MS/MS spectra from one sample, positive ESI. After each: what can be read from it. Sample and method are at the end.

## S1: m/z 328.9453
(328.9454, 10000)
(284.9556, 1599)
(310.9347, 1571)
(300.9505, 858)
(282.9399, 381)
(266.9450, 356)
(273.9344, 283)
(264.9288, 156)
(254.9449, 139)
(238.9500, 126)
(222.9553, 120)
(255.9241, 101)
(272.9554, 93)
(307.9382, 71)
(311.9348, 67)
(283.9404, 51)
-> Reads as inorganic or metal-containing ion. Estimated probability 0.80. tR 32 s.

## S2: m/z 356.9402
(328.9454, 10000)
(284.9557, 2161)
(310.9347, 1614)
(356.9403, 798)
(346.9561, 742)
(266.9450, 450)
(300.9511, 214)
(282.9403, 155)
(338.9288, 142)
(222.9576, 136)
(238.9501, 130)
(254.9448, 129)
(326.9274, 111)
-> Reads as inorganic or metal-containing ion. Estimated probability 0.80. tR 33 s.

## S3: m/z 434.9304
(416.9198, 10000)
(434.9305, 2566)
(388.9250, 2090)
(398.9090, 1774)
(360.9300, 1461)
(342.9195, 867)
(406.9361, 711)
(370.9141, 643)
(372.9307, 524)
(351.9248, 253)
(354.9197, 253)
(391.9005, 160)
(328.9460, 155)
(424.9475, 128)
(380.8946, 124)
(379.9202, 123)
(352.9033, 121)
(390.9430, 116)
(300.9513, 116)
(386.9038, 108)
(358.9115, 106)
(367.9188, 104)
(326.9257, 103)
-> Reads as inorganic or metal-containing ion. Estimated probability 0.80. tR 33 s.

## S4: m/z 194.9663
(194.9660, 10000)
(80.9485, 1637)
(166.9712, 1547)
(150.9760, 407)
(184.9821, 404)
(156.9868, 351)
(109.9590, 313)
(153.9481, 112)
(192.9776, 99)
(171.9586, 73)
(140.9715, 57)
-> Reads as inorganic or metal-containing ion. Estimated probability 0.65. tR 34 s.

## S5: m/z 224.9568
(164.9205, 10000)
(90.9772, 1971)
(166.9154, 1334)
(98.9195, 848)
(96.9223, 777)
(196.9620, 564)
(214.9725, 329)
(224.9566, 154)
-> Reads as inorganic or metal-containing ion. Estimated probability 0.80. tR 35 s.

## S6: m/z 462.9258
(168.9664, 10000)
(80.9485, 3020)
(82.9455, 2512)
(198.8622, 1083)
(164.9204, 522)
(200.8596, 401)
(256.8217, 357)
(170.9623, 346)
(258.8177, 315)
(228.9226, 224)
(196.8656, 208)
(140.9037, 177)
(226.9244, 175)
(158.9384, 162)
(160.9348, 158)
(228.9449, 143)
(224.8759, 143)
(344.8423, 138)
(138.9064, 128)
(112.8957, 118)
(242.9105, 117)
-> Reads as inorganic or metal-containing ion. Estimated probability 0.80. tR 35 s.

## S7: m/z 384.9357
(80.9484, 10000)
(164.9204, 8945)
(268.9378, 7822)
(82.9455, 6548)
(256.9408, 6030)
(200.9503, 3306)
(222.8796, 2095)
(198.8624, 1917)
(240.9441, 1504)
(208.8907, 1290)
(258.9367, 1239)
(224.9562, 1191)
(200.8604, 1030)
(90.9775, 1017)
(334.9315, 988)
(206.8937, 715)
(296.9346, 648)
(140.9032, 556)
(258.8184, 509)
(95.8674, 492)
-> Reads as inorganic or metal-containing ion. Estimated probability 0.65. tR 35 s.

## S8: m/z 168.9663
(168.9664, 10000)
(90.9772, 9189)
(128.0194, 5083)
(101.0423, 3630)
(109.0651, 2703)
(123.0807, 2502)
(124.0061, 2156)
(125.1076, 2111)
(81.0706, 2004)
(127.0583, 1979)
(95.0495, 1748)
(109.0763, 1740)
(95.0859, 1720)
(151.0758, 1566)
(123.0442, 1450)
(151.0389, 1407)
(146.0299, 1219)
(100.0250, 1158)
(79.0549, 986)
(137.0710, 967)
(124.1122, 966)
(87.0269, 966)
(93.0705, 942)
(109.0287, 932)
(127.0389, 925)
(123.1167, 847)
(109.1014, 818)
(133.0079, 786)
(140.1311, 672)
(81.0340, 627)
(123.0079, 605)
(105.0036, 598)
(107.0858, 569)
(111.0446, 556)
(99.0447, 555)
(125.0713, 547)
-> Formula: undetermined. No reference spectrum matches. tR 36 s.

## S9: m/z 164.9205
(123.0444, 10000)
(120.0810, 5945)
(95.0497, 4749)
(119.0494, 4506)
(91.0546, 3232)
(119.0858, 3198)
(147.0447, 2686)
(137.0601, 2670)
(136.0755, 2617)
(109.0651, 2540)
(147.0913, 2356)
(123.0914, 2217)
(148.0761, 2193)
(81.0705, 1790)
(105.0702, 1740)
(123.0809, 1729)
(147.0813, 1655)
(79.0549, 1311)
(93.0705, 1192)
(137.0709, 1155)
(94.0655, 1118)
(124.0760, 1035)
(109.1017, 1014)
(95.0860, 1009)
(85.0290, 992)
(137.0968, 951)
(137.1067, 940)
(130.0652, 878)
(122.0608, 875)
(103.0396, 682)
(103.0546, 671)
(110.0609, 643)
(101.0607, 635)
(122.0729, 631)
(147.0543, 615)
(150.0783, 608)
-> Formula: undetermined. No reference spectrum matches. tR 37 s.

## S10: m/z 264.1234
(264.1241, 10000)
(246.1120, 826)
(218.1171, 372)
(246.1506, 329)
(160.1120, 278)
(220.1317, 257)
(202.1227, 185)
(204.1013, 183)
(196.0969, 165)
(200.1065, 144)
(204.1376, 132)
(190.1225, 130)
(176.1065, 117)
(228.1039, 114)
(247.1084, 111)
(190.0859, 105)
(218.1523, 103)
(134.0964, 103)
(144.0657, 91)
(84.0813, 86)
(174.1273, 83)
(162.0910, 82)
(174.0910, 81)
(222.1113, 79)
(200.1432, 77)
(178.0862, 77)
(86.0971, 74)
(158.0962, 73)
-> Ion formula C14H18NO4+; adduct and structure open. This scan alone may not settle the call. tR 37 s.

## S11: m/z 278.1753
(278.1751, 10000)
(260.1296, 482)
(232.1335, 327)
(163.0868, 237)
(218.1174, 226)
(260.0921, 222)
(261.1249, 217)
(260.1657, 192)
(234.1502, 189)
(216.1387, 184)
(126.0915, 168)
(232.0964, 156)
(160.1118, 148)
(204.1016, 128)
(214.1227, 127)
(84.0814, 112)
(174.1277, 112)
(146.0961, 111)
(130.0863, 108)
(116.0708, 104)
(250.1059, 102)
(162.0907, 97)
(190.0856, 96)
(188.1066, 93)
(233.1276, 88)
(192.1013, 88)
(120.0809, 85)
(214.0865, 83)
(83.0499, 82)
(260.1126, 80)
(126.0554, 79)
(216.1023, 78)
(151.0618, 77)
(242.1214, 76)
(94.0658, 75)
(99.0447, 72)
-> C16H24NO3+; most likely C16H23NO3 as [M+H]+. No structure assigned. Estimated probability 0.78. tR 37 s.
Annotated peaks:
- 278.1751 precursor
- 260.1657 C16H22NO2+ (H2O lost)
- 234.1502 C14H20NO2+ (C2H4O lost)
- 232.1335 C14H18NO2+ (C2H6O lost)
- 218.1174 C13H16NO2+ (C3H8O lost)
- 216.1387 C14H18NO+ (C2H6O2 lost)
- 216.1023 C13H14NO2+ (C3H10O lost)
- 214.1227 C14H16NO+ (C2H8O2 lost)
- 204.1016 C12H14NO2+ (C4H10O lost)
- 174.1277 C12H16N+ (C4H8O3 lost)
- 160.1118 C11H14N+ (C5H10O3 lost)
- 146.0961 C10H12N+ (C6H12O3 lost)
- 130.0863 C6H12NO2+ (C10H12O lost)
- 126.0915 C7H12NO+ (C9H12O2 lost)
- 126.0554 C6H8NO2+ (C10H16O lost)
- 120.0809 C8H10N+ (C8H14O3 lost)
- 116.0708 C5H10NO2+ (C11H14O lost)
- 99.0447 C5H7O2+ (C11H17NO lost)
- 94.0658 C6H8N+ (C10H16O3 lost)
- 84.0814 C5H10N+ (C11H14O3 lost)
- 83.0499 C5H7O+ (C11H17NO2 lost)

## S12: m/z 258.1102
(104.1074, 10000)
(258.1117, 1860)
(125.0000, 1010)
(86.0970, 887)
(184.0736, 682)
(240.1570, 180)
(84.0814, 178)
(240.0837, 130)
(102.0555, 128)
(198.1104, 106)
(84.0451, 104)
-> By mass alone: 104.1074 C5H14NO+, 86.0970 C5H12N+. Ranked ion formulas (unconfirmed): C8H21NO6P+ 0.42; C10H21KNO4+ 0.13. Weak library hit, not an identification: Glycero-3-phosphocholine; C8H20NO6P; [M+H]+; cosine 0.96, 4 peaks. tR 38 s.

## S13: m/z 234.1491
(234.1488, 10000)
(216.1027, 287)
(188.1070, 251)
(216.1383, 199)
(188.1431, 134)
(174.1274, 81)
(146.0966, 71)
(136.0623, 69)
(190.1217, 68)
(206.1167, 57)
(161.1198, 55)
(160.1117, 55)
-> Ion formula C14H20NO2+; adduct and structure open. Estimated probability 0.93. tR 39 s.
Annotated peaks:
- 234.1488 precursor
- 216.1383 C14H18NO+ (H2O lost)
- 188.1431 C13H18N+ (CH2O2 lost)
- 188.1070 C12H14NO+ (C2H6O lost)
- 174.1274 C12H16N+ (C2H4O2 lost)
- 161.1198 C11H15N+•
- 160.1117 C11H14N+ (C3H6O2 lost)
- 146.0966 C10H12N+ (C4H8O2 lost)

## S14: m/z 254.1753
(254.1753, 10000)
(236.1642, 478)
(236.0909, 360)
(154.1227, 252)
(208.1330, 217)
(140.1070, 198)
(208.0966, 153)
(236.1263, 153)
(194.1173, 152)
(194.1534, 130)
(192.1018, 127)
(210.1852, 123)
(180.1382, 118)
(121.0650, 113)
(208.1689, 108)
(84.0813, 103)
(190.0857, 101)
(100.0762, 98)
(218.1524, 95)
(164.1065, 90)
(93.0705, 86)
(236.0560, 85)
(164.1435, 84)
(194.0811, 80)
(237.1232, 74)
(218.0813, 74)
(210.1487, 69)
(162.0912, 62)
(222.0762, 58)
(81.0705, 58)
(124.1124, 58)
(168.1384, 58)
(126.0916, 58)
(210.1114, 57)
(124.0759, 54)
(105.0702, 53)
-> C14H24NO3+; most likely C14H23NO3 as [M+H]+. No structure assigned. Estimated probability 0.74. tR 40 s.
Annotated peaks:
- 254.1753 precursor
- 210.1852 C13H24NO+ (CO2 lost)
- 210.1487 C12H20NO2+ (C2H4O lost)
- 208.1330 C12H18NO2+ (C2H6O lost)
- 194.1173 C11H16NO2+ (C3H8O lost)
- 192.1018 C11H14NO2+ (C3H10O lost)
- 180.1382 C11H18NO+ (C3H6O2 lost)
- 168.1384 C10H18NO+ (C4H6O2 lost)
- 164.1435 C11H18N+ (C3H6O3 lost)
- 154.1227 C9H16NO+ (C5H8O2 lost)
- 140.1070 C8H14NO+ (C6H10O2 lost)
- 126.0916 C7H12NO+ (C7H12O2 lost)
- 124.1124 C8H14N+ (C6H10O3 lost)
- 124.0759 C7H10NO+ (C7H14O2 lost)
- 121.0650 C8H9O+ (C6H15NO2 lost)
- 105.0702 C8H9+ (C6H15NO3 lost)
- 100.0762 C5H10NO+ (C9H14O2 lost)
- 93.0705 C7H9+ (C7H15NO3 lost)
- 84.0813 C5H10N+ (C9H14O3 lost)
- 81.0705 C6H9+ (C8H15NO3 lost)

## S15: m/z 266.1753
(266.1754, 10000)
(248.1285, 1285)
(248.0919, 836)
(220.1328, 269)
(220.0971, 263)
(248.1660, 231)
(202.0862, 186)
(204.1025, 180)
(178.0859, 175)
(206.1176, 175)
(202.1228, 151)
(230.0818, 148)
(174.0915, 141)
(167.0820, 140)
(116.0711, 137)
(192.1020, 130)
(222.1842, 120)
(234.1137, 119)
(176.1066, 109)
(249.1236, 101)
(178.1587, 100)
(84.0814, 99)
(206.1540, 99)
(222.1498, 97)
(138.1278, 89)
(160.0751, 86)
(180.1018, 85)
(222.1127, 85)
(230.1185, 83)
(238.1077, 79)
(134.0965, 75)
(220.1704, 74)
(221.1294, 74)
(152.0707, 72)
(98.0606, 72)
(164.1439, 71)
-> Ion formula C15H24NO3+; adduct and structure open. tR 40 s.

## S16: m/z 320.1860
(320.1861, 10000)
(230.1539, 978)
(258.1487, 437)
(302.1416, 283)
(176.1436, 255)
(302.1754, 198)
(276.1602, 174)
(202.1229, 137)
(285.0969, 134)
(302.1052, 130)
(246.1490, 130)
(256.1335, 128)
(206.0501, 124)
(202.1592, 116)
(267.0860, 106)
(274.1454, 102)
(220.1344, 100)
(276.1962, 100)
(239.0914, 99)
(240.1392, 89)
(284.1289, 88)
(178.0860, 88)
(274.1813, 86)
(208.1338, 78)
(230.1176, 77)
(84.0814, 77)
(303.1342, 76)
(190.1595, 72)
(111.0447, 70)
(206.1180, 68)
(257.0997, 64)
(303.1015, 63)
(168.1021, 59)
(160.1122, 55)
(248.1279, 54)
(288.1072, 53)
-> Best ion formula, uncertain: C18H26NO4+. Estimated probability 0.85. tR 41 s.
Annotated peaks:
- 320.1861 precursor
- 302.1754 C18H24NO3+ (H2O lost)
- 276.1962 C17H26NO2+ (CO2 lost)
- 276.1602 C16H22NO3+ (C2H4O lost)
- 274.1813 C17H24NO2+ (CH2O2 lost)
- 274.1454 C16H20NO3+ (C2H6O lost)
- 256.1335 C16H18NO2+ (C2H8O2 lost)
- 246.1490 C15H20NO2+ (C3H6O2 lost)
- 240.1392 C16H18NO+ (C2H8O3 lost)
- 230.1539 C15H20NO+ (C3H6O3 lost)
- 230.1176 C14H16NO2+ (C4H10O2 lost)
- 220.1344 C13H18NO2+ (C5H8O2 lost)
- 208.1338 C12H18NO2+ (C6H8O2 lost)
- 206.1180 C12H16NO2+ (C6H10O2 lost)
- 202.1592 C14H20N+ (C4H6O4 lost)
- 202.1229 C13H16NO+ (C5H10O3 lost)
- 190.1595 C13H20N+ (C5H6O4 lost)
- 178.0860 C10H12NO2+ (C8H14O2 lost)
- 176.1436 C12H18N+ (C6H8O4 lost)
- 168.1021 C9H14NO2+ (C9H12O2 lost)
- 160.1122 C11H14N+ (C7H12O4 lost)
- 111.0447 C6H7O2+
- 84.0814 C5H10N+

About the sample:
Source given for the study: environmental samples
Instrument: Q Exactive
Study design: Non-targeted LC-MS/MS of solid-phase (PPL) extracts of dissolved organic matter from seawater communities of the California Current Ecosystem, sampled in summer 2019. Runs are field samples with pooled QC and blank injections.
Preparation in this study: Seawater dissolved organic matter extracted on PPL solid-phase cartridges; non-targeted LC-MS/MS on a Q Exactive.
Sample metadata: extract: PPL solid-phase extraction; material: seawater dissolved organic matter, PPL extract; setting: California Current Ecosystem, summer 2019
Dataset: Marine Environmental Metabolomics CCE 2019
